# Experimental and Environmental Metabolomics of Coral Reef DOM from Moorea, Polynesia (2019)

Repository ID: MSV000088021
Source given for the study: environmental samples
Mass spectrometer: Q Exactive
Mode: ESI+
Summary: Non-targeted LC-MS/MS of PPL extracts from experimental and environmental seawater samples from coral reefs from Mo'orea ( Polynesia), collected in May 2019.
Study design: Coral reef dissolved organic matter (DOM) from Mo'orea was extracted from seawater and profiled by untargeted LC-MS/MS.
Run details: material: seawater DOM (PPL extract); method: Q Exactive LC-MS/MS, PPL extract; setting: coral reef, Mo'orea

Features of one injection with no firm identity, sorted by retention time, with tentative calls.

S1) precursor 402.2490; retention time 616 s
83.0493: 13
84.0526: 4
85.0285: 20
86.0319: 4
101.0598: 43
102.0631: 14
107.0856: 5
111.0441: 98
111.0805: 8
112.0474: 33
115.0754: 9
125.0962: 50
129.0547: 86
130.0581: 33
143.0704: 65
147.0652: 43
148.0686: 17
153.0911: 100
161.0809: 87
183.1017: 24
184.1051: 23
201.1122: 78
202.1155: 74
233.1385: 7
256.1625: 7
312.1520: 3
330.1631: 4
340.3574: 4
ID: Best ion formula, uncertain: C20H36NO7+. (p = 0.56).
Annotated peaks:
  83.0493: C5H7O+
  85.0285: C4H5O2+
  101.0598: C5H9O2+
  107.0856: C8H11+
  111.0441: C6H7O2+
  111.0805: C7H11O+
  115.0754: C6H11O2+
  125.0962: C8H13O+
  143.0704: C7H11O3+
  153.0911: C9H13O2+
  161.0809: C7H13O4+
  183.1017: C10H15O3+
  201.1122: C10H17O4+
  233.1385: C11H21O5+

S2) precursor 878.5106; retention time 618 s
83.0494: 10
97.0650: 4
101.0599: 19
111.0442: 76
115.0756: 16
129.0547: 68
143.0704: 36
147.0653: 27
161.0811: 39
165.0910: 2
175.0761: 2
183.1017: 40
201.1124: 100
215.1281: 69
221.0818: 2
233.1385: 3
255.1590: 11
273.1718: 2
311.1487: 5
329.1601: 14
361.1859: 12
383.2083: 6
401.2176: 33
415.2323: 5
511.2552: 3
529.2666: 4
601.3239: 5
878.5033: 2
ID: Best ion formula, uncertain: C43H76NO17+. (p = 0.70).
Annotated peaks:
  83.0494: C5H7O+
  97.0650: C6H9O+
  101.0599: C5H9O2+
  111.0442: C6H7O2+
  115.0756: C6H11O2+
  143.0704: C7H11O3+
  161.0811: C7H13O4+
  183.1017: C10H15O3+
  201.1124: C10H17O4+
  215.1281: C11H19O4+
  255.1590: C14H23O4+
  311.1487: C16H23O6+
  329.1601: C16H25O7+
  361.1859: C17H29O8+
  401.2176: C20H33O8+
  415.2323: C21H35O8+
  601.3239: C30H49O12+
  878.5033: C43H76NO17+ (precursor)

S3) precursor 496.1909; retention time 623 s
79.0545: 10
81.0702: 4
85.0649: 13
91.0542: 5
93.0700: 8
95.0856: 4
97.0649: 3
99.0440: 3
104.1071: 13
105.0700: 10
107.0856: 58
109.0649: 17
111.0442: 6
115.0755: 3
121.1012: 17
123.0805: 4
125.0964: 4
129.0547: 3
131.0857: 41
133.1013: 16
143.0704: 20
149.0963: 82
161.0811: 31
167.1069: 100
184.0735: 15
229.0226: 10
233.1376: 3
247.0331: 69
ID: Best ion formula, uncertain: C22H30N3O10+. This spectrum alone may not be enough to confirm it. (p = 0.59).
Annotated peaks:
  79.0545: C6H7+
  81.0702: C6H9+
  85.0649: C5H9O+
  91.0542: C7H7+
  93.0700: C7H9+
  95.0856: C7H11+
  104.1071: C5H14NO+
  105.0700: C8H9+
  107.0856: C8H11+
  109.0649: C7H9O+
  111.0442: C6H7O2+
  121.1012: C9H13+
  131.0857: C10H11+
  133.1013: C10H13+
  143.0704: C7H11O3+
  149.0963: C10H13O+
  161.0811: C7H13O4+
  167.1069: C10H15O2+
  184.0735: C9H12O4+•
  229.0226: C8H7NO7+•
  247.0331: C8H9NO8+•

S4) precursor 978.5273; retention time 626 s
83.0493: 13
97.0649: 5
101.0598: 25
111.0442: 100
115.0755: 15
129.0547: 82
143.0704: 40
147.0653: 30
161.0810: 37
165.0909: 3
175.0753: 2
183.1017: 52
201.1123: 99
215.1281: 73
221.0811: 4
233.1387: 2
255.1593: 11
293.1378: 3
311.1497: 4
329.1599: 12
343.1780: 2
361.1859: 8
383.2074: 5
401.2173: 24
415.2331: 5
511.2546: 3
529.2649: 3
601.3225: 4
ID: Ion C47H80NO20+, likely [M+NH4]+ of C47H76O20; structure open. (p = 0.73).
Annotated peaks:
  83.0493: C5H7O+
  97.0649: C6H9O+
  101.0598: C5H9O2+
  111.0442: C6H7O2+
  115.0755: C6H11O2+
  143.0704: C7H11O3+
  161.0810: C7H13O4+
  183.1017: C10H15O3+
  201.1123: C10H17O4+
  215.1281: C11H19O4+
  255.1593: C14H23O4+
  311.1497: C16H23O6+
  329.1599: C16H25O7+
  361.1859: C17H29O8+
  383.2074: C20H31O7+
  401.2173: C20H33O8+
  415.2331: C21H35O8+

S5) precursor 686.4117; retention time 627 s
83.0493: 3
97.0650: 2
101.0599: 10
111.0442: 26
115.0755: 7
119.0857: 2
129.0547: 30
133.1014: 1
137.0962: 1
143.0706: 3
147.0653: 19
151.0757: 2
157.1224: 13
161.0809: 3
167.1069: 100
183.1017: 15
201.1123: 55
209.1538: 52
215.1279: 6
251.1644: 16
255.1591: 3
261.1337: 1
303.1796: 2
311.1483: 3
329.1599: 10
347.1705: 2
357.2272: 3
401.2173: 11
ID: Ion C35H60NO12+, likely [M+NH4]+ of C35H56O12; structure open. (p = 0.81).
Annotated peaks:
  101.0599: C5H9O2+
  111.0442: C6H7O2+
  115.0755: C6H11O2+
  157.1224: C9H17O2+
  167.1069: C10H15O2+
  183.1017: C10H15O3+
  201.1123: C10H17O4+
  209.1538: C13H21O2+
  215.1279: C11H19O4+
  251.1644: C15H23O3+
  329.1599: C16H25O7+
  401.2173: C20H33O8+

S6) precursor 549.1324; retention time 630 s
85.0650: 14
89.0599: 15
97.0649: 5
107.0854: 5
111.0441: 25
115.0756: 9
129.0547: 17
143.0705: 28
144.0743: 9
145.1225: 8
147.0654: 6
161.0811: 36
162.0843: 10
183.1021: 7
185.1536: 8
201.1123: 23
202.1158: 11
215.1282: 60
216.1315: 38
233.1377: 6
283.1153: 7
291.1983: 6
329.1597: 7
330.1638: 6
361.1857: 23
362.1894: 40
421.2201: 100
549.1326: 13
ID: Fragments with one fitting formula: 161.0811 C7H13O4+, 145.1225 C8H17O2+, 143.0705 C7H11O3+, 115.0756 C6H11O2+, 111.0441 C6H7O2+, 97.0649 C6H9O+, 89.0599 C4H9O2+, 85.0650 C5H9O+. No confident formula. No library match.

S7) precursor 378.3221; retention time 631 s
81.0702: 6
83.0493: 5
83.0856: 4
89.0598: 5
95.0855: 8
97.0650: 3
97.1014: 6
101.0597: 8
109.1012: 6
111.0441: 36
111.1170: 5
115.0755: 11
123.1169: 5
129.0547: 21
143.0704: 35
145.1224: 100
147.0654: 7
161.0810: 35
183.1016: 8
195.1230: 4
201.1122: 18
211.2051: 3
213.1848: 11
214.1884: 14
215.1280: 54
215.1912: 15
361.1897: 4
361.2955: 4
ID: Ranked ion formulas (unconfirmed): C20H44NO5+ 0.52. Under C20H44NO5+: peaks explained: 201.1122 C10H17O4+, 195.1230 C8H19O5+, 183.1016 C10H15O3+, 161.0810 C7H13O4+, 145.1224 C8H17O2+, 143.0704 C7H11O3+, 123.1169 C9H15+, 115.0755 C6H11O2+, 111.1170 C8H15+, 111.0441 C6H7O2+, 109.1012 C8H13+, 101.0597 C5H9O2+, 97.1014 C7H13+, 95.0855 C7H11+, 83.0493 C5H7O+, 81.0702 C6H9+. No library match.

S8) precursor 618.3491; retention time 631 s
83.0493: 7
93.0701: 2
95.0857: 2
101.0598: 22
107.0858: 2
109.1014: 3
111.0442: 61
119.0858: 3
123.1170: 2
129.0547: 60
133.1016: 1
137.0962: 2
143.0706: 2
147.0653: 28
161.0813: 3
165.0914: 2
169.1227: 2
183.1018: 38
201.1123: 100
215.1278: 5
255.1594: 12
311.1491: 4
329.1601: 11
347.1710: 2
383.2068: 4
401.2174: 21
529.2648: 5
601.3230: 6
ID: [M+NH4]+ of C30H48O12, probably (AA-BD)3 cyclic, O=C1CCCCC(=O)OCCCCOC(=O)CCCCC(=O)OCCCCOC(=O)CCCCC(=O)OCCCCO1. (p = 0.81).
Annotated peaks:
  83.0493: C5H7O+
  101.0598: C5H9O2+
  111.0442: C6H7O2+
  183.1018: C10H15O3+
  201.1123: C10H17O4+
  215.1278: C11H19O4+
  255.1594: C14H23O4+
  329.1601: C16H25O7+
  383.2068: C20H31O7+
  401.2174: C20H33O8+
  529.2648: C26H41O11+ loss of C4H11NO
  601.3230: C30H49O12+ loss of NH3
Structure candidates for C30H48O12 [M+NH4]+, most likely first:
  (AA-BD)3 cyclic, O=C1CCCCC(=O)OCCCCOC(=O)CCCCC(=O)OCCCCOC(=O)CCCCC(=O)OCCCCO1, p=0.81
  not listed, p=0.19

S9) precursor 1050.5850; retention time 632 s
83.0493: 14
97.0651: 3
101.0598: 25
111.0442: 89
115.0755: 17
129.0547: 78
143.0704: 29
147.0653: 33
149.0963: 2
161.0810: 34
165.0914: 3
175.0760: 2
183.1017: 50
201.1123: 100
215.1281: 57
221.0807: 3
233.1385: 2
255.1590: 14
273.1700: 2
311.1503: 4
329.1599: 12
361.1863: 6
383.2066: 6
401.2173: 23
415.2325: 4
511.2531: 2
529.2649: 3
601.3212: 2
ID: Ion C51H88NO21+, likely [M+NH4]+ of C51H84O21; structure open. (p = 0.72).
Annotated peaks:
  83.0493: C5H7O+
  101.0598: C5H9O2+
  111.0442: C6H7O2+
  115.0755: C6H11O2+
  143.0704: C7H11O3+
  161.0810: C7H13O4+
  183.1017: C10H15O3+
  201.1123: C10H17O4+
  215.1281: C11H19O4+
  255.1590: C14H23O4+
  329.1599: C16H25O7+
  361.1863: C17H29O8+
  383.2066: C20H31O7+
  401.2173: C20H33O8+

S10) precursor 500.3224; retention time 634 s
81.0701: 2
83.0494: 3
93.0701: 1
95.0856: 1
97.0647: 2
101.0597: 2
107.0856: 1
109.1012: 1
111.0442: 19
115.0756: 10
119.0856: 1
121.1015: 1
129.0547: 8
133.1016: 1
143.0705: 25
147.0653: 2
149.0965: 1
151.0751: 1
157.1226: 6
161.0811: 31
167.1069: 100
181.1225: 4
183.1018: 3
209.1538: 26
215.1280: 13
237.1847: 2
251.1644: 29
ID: Ion C26H46NO8+, likely [M+NH4]+ of C26H42O8; structure open. (p = 0.72).
Annotated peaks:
  111.0442: C6H7O2+
  115.0756: C6H11O2+
  143.0705: C7H11O3+
  157.1226: C9H17O2+
  161.0811: C7H13O4+
  167.1069: C10H15O2+
  181.1225: C11H17O2+
  209.1538: C13H21O2+
  215.1280: C11H19O4+
  251.1644: C15H23O3+

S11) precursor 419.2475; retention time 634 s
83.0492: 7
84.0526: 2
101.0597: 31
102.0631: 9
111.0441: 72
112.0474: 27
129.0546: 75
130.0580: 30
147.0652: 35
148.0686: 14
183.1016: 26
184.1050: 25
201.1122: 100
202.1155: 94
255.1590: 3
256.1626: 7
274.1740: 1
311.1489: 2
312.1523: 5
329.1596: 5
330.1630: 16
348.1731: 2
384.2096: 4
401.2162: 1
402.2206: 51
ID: Likely magnesium adduct ion: MgC17H37N3O7+. (p = 0.51)

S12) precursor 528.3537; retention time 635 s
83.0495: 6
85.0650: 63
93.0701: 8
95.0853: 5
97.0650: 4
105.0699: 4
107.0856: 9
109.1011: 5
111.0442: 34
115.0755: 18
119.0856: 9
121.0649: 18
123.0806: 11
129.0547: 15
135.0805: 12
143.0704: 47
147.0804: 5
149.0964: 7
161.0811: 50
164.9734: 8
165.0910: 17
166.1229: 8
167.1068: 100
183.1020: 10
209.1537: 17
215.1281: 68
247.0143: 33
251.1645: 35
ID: Best ion formula, uncertain: C28H50NO8+. This ion alone may not settle the call. (p = 0.72).
Annotated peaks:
  83.0495: C5H7O+
  85.0650: C5H9O+
  93.0701: C7H9+
  95.0853: C7H11+
  97.0650: C6H9O+
  105.0699: C8H9+
  107.0856: C8H11+
  109.1011: C8H13+
  111.0442: C6H7O2+
  115.0755: C6H11O2+
  119.0856: C9H11+
  121.0649: C8H9O+
  123.0806: C8H11O+
  135.0805: C9H11O+
  143.0704: C7H11O3+
  149.0964: C10H13O+
  161.0811: C7H13O4+
  165.0910: C10H13O2+
  166.1229: C10H16NO+
  167.1068: C10H15O2+
  183.1020: C10H15O3+
  209.1537: C13H21O2+
  215.1281: C11H19O4+
  251.1645: C15H23O3+

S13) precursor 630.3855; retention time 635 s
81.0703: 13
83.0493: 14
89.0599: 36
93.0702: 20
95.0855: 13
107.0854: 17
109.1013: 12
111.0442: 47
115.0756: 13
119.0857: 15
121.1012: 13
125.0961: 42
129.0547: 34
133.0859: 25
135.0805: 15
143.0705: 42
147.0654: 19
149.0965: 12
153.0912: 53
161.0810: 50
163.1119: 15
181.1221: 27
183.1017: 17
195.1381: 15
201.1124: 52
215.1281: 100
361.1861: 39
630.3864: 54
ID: Ion C32H56NO11+, likely [M+NH4]+ of C32H52O11; structure open. (p = 0.72).
Annotated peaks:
  81.0703: C6H9+
  83.0493: C5H7O+
  89.0599: C4H9O2+
  93.0702: C7H9+
  95.0855: C7H11+
  107.0854: C8H11+
  109.1013: C8H13+
  111.0442: C6H7O2+
  115.0756: C6H11O2+
  119.0857: C9H11+
  121.1012: C9H13+
  125.0961: C8H13O+
  133.0859: C6H13O3+
  135.0805: C9H11O+
  143.0705: C7H11O3+
  149.0965: C10H13O+
  153.0912: C9H13O2+
  161.0810: C7H13O4+
  163.1119: C11H15O+
  181.1221: C11H17O2+
  183.1017: C10H15O3+
  195.1381: C12H19O2+
  201.1124: C10H17O4+
  215.1281: C11H19O4+
  361.1861: C17H29O8+
  630.3864: C32H56NO11+ (precursor)

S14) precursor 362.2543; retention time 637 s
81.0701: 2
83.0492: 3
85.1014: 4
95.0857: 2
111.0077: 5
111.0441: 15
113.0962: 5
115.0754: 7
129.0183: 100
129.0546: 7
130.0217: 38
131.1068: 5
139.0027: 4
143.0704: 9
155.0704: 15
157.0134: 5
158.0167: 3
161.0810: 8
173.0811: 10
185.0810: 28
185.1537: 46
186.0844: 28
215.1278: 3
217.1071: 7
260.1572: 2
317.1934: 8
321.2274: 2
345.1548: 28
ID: Ion C18H36NO6+, likely [M+NH4]+ of C18H32O6; structure open. This scan alone may not settle the call. (p = 0.91).
Annotated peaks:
  111.0077: C5H3O3+
  111.0441: C6H7O2+
  113.0962: C7H13O+
  115.0754: C6H11O2+
  129.0183: C5H5O4+
  131.1068: C7H15O2+
  143.0704: C7H11O3+
  155.0704: C8H11O3+
  157.0134: C6H5O5+
  161.0810: C7H13O4+
  173.0811: C8H13O4+
  185.0810: C9H13O4+
  185.1537: C11H21O2+
  217.1071: C10H17O5+

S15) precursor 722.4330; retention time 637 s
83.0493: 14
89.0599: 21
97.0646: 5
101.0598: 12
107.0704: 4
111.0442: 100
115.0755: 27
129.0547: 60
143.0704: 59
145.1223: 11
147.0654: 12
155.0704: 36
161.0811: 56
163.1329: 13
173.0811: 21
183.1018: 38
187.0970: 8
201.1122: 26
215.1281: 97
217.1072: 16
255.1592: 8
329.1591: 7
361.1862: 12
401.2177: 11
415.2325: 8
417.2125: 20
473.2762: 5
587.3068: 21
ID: Best ion formula, uncertain: C35H64NO14+. (p = 0.56).
Annotated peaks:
  83.0493: C5H7O+
  89.0599: C4H9O2+
  97.0646: C6H9O+
  101.0598: C5H9O2+
  107.0704: C4H11O3+
  111.0442: C6H7O2+
  115.0755: C6H11O2+
  143.0704: C7H11O3+
  145.1223: C8H17O2+
  155.0704: C8H11O3+
  161.0811: C7H13O4+
  163.1329: C8H19O3+
  173.0811: C8H13O4+
  183.1018: C10H15O3+
  187.0970: C9H15O4+
  201.1122: C10H17O4+
  215.1281: C11H19O4+
  217.1072: C10H17O5+
  255.1592: C14H23O4+
  329.1591: C16H25O7+
  361.1862: C17H29O8+
  401.2177: C20H33O8+
  415.2325: C21H35O8+
  417.2125: C20H33O9+
  473.2762: C24H41O9+

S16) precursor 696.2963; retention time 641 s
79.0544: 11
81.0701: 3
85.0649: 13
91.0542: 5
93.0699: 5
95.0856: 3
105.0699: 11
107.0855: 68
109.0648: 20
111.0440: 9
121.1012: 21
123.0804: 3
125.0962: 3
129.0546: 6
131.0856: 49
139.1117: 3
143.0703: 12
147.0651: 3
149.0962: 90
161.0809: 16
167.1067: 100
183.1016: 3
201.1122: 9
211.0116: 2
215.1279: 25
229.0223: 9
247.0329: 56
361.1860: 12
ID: Fragments with one fitting formula: 161.0809 C7H13O4+, 149.0962 C10H13O+, 143.0703 C7H11O3+, 131.0856 C10H11+, 121.1012 C9H13+, 111.0440 C6H7O2+, 109.0648 C7H9O+, 107.0855 C8H11+, 105.0699 C8H9+, 93.0699 C7H9+, 91.0542 C7H7+, 85.0649 C5H9O+, 79.0544 C6H7+. No confident formula. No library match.

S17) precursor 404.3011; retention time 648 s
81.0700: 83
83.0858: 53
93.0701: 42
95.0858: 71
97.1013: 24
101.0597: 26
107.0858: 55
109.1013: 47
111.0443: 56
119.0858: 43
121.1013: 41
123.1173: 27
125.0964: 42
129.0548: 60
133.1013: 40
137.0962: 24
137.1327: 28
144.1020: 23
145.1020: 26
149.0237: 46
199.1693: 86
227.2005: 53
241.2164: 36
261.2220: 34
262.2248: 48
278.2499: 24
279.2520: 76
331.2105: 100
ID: Best ion formula, uncertain: C21H42NO6+. (p = 0.72).
Annotated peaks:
  81.0700: C6H9+
  83.0858: C6H11+
  93.0701: C7H9+
  95.0858: C7H11+
  97.1013: C7H13+
  101.0597: C5H9O2+
  107.0858: C8H11+
  109.1013: C8H13+
  111.0443: C6H7O2+
  119.0858: C9H11+
  121.1013: C9H13+
  123.1173: C9H15+
  125.0964: C8H13O+
  133.1013: C10H13+
  137.0962: C9H13O+
  137.1327: C10H17+
  145.1020: C11H13+
  149.0237: C8H5O3+
  199.1693: C12H23O2+
  227.2005: C14H27O2+
  241.2164: C15H29O2+
  261.2220: C18H29O+

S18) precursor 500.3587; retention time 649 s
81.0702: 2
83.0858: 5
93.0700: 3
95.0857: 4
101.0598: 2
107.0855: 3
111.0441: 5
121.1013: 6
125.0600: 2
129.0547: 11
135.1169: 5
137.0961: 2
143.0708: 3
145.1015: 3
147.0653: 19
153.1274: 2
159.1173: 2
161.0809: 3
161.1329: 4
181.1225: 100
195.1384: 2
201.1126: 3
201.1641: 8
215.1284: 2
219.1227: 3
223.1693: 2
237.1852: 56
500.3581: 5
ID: Best ion formula, uncertain: C27H50NO7+. (p = 0.71).
Annotated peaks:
  83.0858: C6H11+
  111.0441: C6H7O2+
  121.1013: C9H13+
  135.1169: C10H15+
  161.1329: C12H17+
  181.1225: C11H17O2+
  201.1641: C15H21+
  237.1852: C15H25O2+
  500.3581: C27H50NO7+ (precursor)

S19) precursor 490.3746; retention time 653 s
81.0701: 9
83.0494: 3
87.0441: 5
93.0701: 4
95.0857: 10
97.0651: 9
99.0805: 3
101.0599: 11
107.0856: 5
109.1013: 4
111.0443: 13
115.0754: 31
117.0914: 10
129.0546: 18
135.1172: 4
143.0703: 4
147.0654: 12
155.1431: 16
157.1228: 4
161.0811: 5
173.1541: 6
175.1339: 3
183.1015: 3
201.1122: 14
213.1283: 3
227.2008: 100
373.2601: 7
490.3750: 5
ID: Best ion formula, uncertain: C26H52NO7+. (p = 0.69).
Annotated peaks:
  81.0701: C6H9+
  87.0441: C4H7O2+
  95.0857: C7H11+
  97.0651: C6H9O+
  101.0599: C5H9O2+
  107.0856: C8H11+
  109.1013: C8H13+
  111.0443: C6H7O2+
  115.0754: C6H11O2+
  117.0914: C6H13O2+
  143.0703: C7H11O3+
  155.1431: C10H19O+
  161.0811: C7H13O4+
  173.1541: C10H21O2+
  201.1122: C10H17O4+
  227.2008: C14H27O2+
  490.3750: C26H52NO7+ (precursor)
